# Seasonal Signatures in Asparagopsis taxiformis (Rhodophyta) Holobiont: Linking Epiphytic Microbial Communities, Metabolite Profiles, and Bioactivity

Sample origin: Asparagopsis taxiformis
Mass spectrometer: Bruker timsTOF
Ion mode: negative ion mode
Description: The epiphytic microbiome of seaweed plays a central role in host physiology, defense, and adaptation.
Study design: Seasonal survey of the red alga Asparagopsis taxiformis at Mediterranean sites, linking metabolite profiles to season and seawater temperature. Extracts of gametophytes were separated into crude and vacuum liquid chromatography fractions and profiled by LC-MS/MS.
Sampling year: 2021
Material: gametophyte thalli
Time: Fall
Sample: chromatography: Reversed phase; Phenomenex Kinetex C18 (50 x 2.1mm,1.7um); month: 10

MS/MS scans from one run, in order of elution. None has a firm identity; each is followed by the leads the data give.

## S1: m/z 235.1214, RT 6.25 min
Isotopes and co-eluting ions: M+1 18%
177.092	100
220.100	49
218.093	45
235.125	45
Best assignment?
Best ion formula, uncertain: C11H15N4O2-. A better scan would help confirm this.

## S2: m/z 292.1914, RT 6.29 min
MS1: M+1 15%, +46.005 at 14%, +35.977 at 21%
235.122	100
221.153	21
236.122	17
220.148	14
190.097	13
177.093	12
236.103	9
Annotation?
Tentative formulas, best first: C17H26NO3- (31% of fragment height).

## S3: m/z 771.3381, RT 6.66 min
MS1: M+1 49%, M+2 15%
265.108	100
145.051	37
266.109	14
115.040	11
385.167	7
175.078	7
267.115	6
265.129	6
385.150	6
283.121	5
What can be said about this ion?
Unassigned.

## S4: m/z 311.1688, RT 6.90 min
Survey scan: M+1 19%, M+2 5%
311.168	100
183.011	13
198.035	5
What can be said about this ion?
Ion formula C17H27O3S-; adduct and structure open. A better scan would help confirm this.

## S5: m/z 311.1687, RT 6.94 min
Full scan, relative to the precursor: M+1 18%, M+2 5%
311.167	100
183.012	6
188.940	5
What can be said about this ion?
Ion C17H27O3S-, likely [M-H]- of C17H28O3S; structure open. Class: Benzene and substituted derivatives.
Ranked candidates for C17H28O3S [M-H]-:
- 4-undecan-3-ylbenzenesulfonic acid, CCCCCCCCC(CC)c1ccc(S(=O)(=O)O)cc1, p=14%
- 4-undecylbenzenesulfonic acid, CCCCCCCCCCCc1ccc(S(=O)(=O)O)cc1, p=11%
- C11-LAS, CCCCCCC(CCCC)c1ccc(S(=O)(=O)O)cc1, p=6%
- 4-undecan-6-ylbenzenesulfonic acid, CCCCCC(CCCCC)c1ccc(S(=O)(=O)O)cc1, p=4%
- 4-undecan-4-ylbenzenesulfonic acid, CCCCCCCC(CCC)c1ccc(S(=O)(=O)O)cc1 (in silico), p=3%
- not listed, p=62%
Assigned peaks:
- m/z 311.167 precursor
- m/z 183.012 C8H7O3S-

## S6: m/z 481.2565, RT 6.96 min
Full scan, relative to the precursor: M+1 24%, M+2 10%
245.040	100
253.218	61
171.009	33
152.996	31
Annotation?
Ion formula C22H42O9P-; adduct and structure open. Class: Glycerophospholipids.
Assigned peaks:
- m/z 253.218 C16H29O2-
- m/z 152.996 C3H6O5P-

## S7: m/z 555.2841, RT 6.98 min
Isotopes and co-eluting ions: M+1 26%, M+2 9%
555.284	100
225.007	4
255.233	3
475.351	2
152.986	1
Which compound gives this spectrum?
A weak lead: SQMG 16:0, C25H48O11S, [M-H]-.
Assigned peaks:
- m/z 555.284 precursor
- m/z 255.233 C16H31O2-
- m/z 225.007 C6H9O7S-
- m/z 152.986 C3H5O5S-

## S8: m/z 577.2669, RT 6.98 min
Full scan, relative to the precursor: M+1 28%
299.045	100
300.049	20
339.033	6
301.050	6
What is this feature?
A weak lead: SQMG 16:0, C25H48O11S, [M+Na-2H]-. Another ion of the same compound would help confirm this.
Assigned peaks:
- m/z 299.045 C9H15O9S-

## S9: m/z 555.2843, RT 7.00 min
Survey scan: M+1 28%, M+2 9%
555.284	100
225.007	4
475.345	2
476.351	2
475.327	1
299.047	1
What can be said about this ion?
Ion C25H47O11S-, likely [M-H]- of C25H48O11S; structure open.

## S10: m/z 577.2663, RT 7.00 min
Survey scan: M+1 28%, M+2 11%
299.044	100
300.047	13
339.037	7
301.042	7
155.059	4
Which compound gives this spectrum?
A weak lead: SQMG 16:0, C25H48O11S, [M+Na-2H]-. Another ion of the same compound would help confirm this.
Assigned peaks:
- m/z 339.037 C9H16NaO10S-
- m/z 299.044 C9H15O9S-

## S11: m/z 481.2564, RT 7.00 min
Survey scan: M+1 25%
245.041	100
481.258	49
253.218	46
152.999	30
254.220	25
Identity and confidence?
Ion formula C22H42O9P-; adduct and structure open.

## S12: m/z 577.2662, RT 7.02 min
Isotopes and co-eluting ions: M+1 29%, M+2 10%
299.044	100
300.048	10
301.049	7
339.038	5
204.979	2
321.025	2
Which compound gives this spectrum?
A weak lead: SQMG 16:0, C25H48O11S, [M+Na-2H]-. Another ion of the same compound would help confirm this.
Assigned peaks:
- m/z 339.038 C11H15O10S-
- m/z 299.044 C9H15O9S-

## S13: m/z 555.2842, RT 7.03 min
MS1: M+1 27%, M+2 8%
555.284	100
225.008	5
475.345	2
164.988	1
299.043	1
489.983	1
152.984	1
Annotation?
Likely the lipid SQMG 16:0 (C25H48O11S, [M-H]-). A better scan would help confirm this.
Assigned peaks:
- m/z 555.284 precursor
- m/z 225.008 C6H9O7S-

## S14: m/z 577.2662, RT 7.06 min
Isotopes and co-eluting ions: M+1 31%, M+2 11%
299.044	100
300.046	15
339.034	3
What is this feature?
A weak lead: SQMG 16:0, C25H48O11S, [M+Na-2H]-. Another ion of the same compound would help confirm this.
Assigned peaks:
- m/z 299.044 C9H15O9S-

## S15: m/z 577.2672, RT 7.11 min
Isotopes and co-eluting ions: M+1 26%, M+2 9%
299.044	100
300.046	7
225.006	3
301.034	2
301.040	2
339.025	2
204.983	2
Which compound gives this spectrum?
A weak lead: SQMG 16:0, C25H48O11S, [M+Na-2H]-. Another ion of the same compound would help confirm this.
Assigned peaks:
- m/z 299.044 C9H15O9S-

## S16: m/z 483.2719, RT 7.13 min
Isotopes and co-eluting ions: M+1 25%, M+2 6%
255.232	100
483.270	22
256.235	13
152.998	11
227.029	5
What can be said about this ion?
A weak lead: LPG 16:0, C22H45O9P, [M-H]-.
Assigned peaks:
- m/z 483.270 precursor
- m/z 255.232 C16H31O2-

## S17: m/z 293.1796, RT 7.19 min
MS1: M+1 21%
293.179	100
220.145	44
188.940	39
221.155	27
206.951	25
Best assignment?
Ion formula C14H29O4S-; adduct and structure open. A better scan would help confirm this.

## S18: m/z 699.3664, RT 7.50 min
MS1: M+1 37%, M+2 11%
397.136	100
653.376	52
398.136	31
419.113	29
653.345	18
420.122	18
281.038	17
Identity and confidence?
Not annotated.

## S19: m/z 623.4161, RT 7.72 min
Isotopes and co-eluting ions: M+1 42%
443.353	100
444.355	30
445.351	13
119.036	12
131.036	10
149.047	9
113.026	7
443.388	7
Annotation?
Precursor loses C6H12O6 to 443.353.

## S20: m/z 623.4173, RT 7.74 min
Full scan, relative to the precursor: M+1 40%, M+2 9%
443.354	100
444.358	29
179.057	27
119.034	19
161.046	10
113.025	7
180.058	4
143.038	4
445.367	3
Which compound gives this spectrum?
Precursor loses C6H12O6 to 443.354.

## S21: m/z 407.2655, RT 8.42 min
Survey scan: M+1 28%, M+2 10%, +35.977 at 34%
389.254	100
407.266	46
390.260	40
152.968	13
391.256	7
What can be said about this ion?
Best ion formula, uncertain: C20H39O8-. A better scan would help confirm this.
Assigned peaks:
- m/z 407.266 precursor
- m/z 389.254 C20H37O7-
- m/z 152.968 C2HO8-

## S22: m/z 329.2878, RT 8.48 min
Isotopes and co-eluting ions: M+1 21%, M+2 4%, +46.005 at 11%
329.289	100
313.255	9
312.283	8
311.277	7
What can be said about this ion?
Best ion formula, uncertain: C20H41OS-. A better scan would help confirm this.

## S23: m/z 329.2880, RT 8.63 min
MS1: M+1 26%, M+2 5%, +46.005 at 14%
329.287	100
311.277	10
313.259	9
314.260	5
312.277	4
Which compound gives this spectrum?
Best ion formula, uncertain: C20H41OS-. A better scan would help confirm this.

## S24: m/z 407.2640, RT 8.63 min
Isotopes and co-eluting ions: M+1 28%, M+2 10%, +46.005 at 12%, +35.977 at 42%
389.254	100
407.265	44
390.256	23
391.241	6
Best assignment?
Best ion formula, uncertain: C20H39O8-. A better scan would help confirm this.
Assigned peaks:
- m/z 407.265 precursor
- m/z 389.254 C20H37O7-

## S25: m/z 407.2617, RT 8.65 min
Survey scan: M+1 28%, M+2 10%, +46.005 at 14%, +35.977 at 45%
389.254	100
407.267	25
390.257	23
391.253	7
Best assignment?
Best ion formula, uncertain: C24H39O3S-. A better scan would help confirm this.
Assigned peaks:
- m/z 407.267 precursor
- m/z 389.254 C24H37O2S-

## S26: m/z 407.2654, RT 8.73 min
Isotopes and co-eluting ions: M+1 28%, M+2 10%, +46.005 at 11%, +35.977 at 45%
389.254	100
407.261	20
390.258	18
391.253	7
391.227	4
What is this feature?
Best ion formula, uncertain: C20H39O8-. A better scan would help confirm this.
Assigned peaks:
- m/z 407.261 precursor
- m/z 389.254 C20H37O7-

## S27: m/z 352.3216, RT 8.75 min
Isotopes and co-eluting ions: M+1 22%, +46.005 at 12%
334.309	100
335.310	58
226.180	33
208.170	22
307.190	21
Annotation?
Ion formula C22H42NO2-; adduct and structure open. A better scan would help confirm this.

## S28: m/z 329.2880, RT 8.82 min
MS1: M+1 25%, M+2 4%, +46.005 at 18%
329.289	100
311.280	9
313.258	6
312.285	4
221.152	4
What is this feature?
Best ion formula, uncertain: C20H41OS-. A better scan would help confirm this.

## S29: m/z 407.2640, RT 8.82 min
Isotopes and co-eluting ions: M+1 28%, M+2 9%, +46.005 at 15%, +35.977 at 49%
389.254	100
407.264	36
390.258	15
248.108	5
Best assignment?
Best ion formula, uncertain: C20H39O8-. A better scan would help confirm this.
Assigned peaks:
- m/z 407.264 precursor
- m/z 389.254 C20H37O7-
